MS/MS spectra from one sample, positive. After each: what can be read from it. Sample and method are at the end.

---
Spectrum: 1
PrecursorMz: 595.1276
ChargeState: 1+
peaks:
  - [387.070, 100.0, "C19H15O9+"]
  - [415.064, 86.2, "C20H15O10+ loss of C6H12O6"]
  - [369.060, 72.7, "C19H13O8+"]
  - [457.111, 24.7]
  - [325.070, 23.1, "C18H13O6+"]
  - [379.081, 21.6, "C21H15O7+"]
  - [409.091, 20.9, "C22H17O8+ loss of C4H10O8"]
  - [427.101, 20.9, "C22H19O9+ loss of C4H8O7"]
  - [335.364, 18.7]
  - [285.039, 15.7, "C15H9O6+"]
  - [439.102, 15.3, "C23H19O9+ loss of C3H8O7"]
  - [421.093, 13.1, "C23H17O8+ loss of C3H10O8"]
  - [391.084, 12.9]
  - [303.049, 12.8, "C15H11O7+"]
  - [217.050, 11.5, "C12H9O4+"]
  - [335.324, 10.9]
  - [353.064, 10.9, "C19H13O7+"]
  - [511.122, 10.3]
Call: Best ion formula, uncertain: C26H27O16+. Retention 177 s.

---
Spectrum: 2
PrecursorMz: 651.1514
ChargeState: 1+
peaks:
  - [651.152, 100.0, "precursor"]
  - [633.142, 54.2, "C27H30NaO16+ loss of H2O"]
  - [473.126, 48.7, "C18H26NaO13+ loss of C9H6O4"]
  - [455.116, 33.8, "C18H24NaO12+ loss of C9H8O5"]
  - [531.110, 25.1, "C23H24NaO13+ loss of C4H8O4"]
  - [615.131, 21.8]
  - [513.101, 11.8]
  - [353.083, 11.6, "C14H18NaO9+"]
  - [481.094, 11.3, "C19H22NaO13+ loss of C8H10O4"]
  - [437.105, 10.8, "C18H22NaO11+"]
  - [383.094, 10.4]
  - [561.122, 9.6]
  - [597.119, 9.4]
  - [445.073, 8.1, "C19H18NaO11+"]
  - [543.111, 8.1, "C24H24NaO13+ loss of C3H8O4"]
  - [365.083, 7.1, "C15H18NaO9+"]
  - [495.092, 6.5, "C25H19O11+ loss of C2H13NaO6"]
  - [335.284, 6.3]
Call: C27H32NaO17+; most likely C27H32O17 as [M+Na]+. No structure assigned. Retention 192 s.

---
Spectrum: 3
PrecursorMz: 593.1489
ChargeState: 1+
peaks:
  - [395.075, 100.0, "C21H15O8+ loss of C6H14O7"]
  - [473.106, 93.3, "C23H21O11+ loss of C4H8O4"]
  - [363.070, 82.5, "C17H15O9+"]
  - [443.097, 82.3, "C22H19O10+ loss of C5H10O5"]
  - [137.023, 77.5, "C7H5O3+"]
  - [497.106, 77.4, "C25H21O11+ loss of C2H8O4"]
  - [425.085, 68.8]
  - [341.065, 57.5, "C18H13O7+"]
  - [527.116, 57.0, "C26H23O12+ loss of CH6O3"]
  - [437.085, 53.8]
  - [407.076, 53.1]
  - [441.102, 52.3, "C19H21O12+ loss of C8H8O3"]
  - [285.039, 48.5, "C15H9O6+"]
  - [593.148, 48.0, "precursor"]
  - [393.083, 47.1, "C18H17O10+"]
  - [365.064, 45.2, "C20H13O7+"]
  - [461.090, 44.6]
  - [405.080, 44.3, "C19H17O10+ loss of C8H12O5"]
Call: C27H29O15+; most likely C27H28O15 as [M+H]+. No structure assigned. Retention 192 s.

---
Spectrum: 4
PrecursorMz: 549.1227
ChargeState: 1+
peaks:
  - [285.039, 100.0, "C15H9O6+"]
  - [303.049, 97.5, "C15H11O7+"]
  - [217.049, 64.6, "C12H9O4+"]
  - [387.070, 16.3, "C19H15O9+ loss of C6H10O5"]
  - [369.060, 12.6, "C19H13O8+ loss of C6H12O6"]
  - [191.070, 10.2, "C11H11O3+"]
  - [153.018, 9.1, "C7H5O4+"]
  - [379.102, 7.9, "C18H19O9+ loss of C7H6O5"]
  - [259.060, 6.0, "C14H11O5+"]
  - [351.049, 6.0, "C19H11O7+ loss of C6H14O7"]
  - [465.104, 5.3, "C21H21O12+ loss of C4H4O2"]
  - [341.065, 5.1, "C18H13O7+"]
Call: Best ion formula, uncertain: C25H25O14+. Retention 194 s.

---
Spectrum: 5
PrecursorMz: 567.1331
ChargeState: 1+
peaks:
  - [285.039, 100.0, "C15H9O6+"]
  - [303.049, 96.4, "C15H11O7+"]
  - [217.049, 66.1, "C12H9O4+"]
  - [387.070, 31.9, "C19H15O9+ loss of C6H12O6"]
  - [369.060, 16.5, "C19H13O8+ loss of C6H14O7"]
  - [191.070, 14.0, "C11H11O3+"]
  - [447.090, 10.4]
  - [465.099, 9.8]
  - [379.100, 9.6]
  - [357.059, 8.7]
  - [359.062, 8.4, "C14H15O11+"]
  - [259.060, 7.5, "C14H11O5+"]
  - [531.114, 7.4, "C25H23O13+ loss of 2 H2O"]
  - [351.050, 6.8]
  - [549.124, 6.2, "C25H25O14+ loss of H2O"]
  - [341.066, 5.9, "C18H13O7+"]
  - [323.051, 5.9]
  - [85.029, 5.7, "C4H5O2+"]
Call: Best ion formula, uncertain: C25H27O15+. Retention 194 s.

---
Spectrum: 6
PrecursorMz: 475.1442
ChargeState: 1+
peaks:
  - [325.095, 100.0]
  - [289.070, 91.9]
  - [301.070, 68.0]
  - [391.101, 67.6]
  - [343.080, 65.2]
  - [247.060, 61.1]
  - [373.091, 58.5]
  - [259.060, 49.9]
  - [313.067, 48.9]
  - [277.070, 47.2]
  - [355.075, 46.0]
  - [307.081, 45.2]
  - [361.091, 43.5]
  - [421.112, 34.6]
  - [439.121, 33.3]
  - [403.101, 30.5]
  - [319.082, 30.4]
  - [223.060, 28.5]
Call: Ion formula C20H27O13+; adduct and structure open. Retention 200 s.

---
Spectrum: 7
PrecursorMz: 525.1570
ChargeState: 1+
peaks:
  - [525.157, 100.0, "precursor"]
  - [379.062, 29.1, "C15H16NaO10+ loss of C7H14O3"]
  - [507.148, 13.1, "C22H28NaO12+ loss of H2O"]
  - [237.073, 13.1, "C10H14NaO5+"]
  - [405.115, 11.5, "C18H22NaO9+ loss of C4H8O4"]
  - [311.073, 8.7, "C12H16NaO8+"]
  - [315.085, 8.6, "C15H16NaO6+"]
  - [435.129, 7.5, "C21H23O10+ loss of CH7NaO3"]
  - [417.116, 6.3, "C19H22NaO9+ loss of C3H8O4"]
  - [335.313, 5.4]
  - [335.347, 4.2]
  - [399.107, 3.9]
  - [512.478, 3.8]
  - [353.086, 3.7]
  - [111.042, 3.5, "C4H8NaO2+"]
  - [268.708, 3.1]
  - [437.100, 2.9]
  - [337.053, 2.9, "C13H14NaO9+ loss of C9H16O4"]
Call: Best ion formula, uncertain: C22H30NaO13+. Retention 202 s.

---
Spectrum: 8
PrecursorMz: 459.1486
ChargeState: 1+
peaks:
  - [321.096, 100.0, "C16H17O7+ loss of C4H10O5"]
  - [297.060, 83.3, "C13H13O8+ loss of C7H14O4"]
  - [291.085, 82.7, "C15H15O6+ loss of C5H12O6"]
  - [219.028, 81.1, "C11H7O5+"]
  - [345.096, 73.7, "C18H17O7+ loss of C2H10O5"]
  - [261.039, 71.5]
  - [195.028, 62.3, "C9H7O5+"]
  - [357.096, 51.8, "C19H17O7+ loss of CH10O5"]
  - [303.085, 48.1]
  - [279.049, 38.4, "C13H11O7+ loss of C7H16O5"]
  - [387.106, 33.0, "C20H19O8+ loss of H8O4"]
  - [405.117, 26.8, "C20H21O9+ loss of 3 H2O"]
  - [231.028, 25.8, "C12H7O5+"]
  - [249.039, 24.1, "C12H9O6+"]
  - [423.127, 22.4, "C20H23O10+ loss of 2 H2O"]
  - [277.070, 21.0, "C14H13O6+ loss of C6H14O6"]
  - [369.096, 20.2, "C20H17O7+ loss of H10O5"]
  - [375.106, 18.6, "C19H19O8+ loss of CH8O4"]
Call: C20H27O12+; most likely C20H26O12 as [M+H]+. No structure assigned. Retention 202 s.

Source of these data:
Organism or sample type: Senna alexandrina
MS platform: Orbitrap Fusion
Study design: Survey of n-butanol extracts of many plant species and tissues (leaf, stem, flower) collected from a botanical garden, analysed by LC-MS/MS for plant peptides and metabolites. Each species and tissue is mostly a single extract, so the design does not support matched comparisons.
Setting: botanical garden, adult live plants
Material: flower
Title: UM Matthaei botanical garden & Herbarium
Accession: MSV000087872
